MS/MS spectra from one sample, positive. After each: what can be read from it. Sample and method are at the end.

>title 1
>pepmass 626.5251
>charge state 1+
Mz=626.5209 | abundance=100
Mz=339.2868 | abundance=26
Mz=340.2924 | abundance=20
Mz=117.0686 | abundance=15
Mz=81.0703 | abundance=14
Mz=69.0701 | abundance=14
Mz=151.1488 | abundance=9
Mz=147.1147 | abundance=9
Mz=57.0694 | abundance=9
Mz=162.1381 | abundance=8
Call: Ion formula probably C33H72NO9+. This spectrum alone may not be enough to confirm it. (p = 0.63).
Peaks:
- 57.0694 = C4H9+
- 69.0701 = C5H9+
- 81.0703 = C6H9+
- 117.0686 = C9H9+
- 151.1488 = C11H19+
- 339.2868 = C21H39O3+
- 626.5209 = precursor

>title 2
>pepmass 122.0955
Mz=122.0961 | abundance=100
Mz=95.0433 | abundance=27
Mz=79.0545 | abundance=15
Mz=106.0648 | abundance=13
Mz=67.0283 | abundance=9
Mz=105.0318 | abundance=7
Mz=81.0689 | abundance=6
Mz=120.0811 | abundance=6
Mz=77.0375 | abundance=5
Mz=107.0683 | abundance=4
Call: Likely formula C8H11N ([M+H]+, ion C8H12N+).

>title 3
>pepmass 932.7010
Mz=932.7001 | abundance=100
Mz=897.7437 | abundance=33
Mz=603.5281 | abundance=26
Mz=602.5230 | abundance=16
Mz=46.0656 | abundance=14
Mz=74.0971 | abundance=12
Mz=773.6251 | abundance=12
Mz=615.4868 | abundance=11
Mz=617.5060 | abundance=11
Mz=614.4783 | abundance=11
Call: Low-mass fragments fit 74.0971 C4H12N+, 46.0656 C2H8N+.

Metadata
Organism or sample type: Homo sapiens
Acquired on: 6545 Q-TOF LC/MS
Data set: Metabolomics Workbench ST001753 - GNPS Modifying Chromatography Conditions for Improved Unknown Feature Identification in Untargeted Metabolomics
Keywords: GNPS
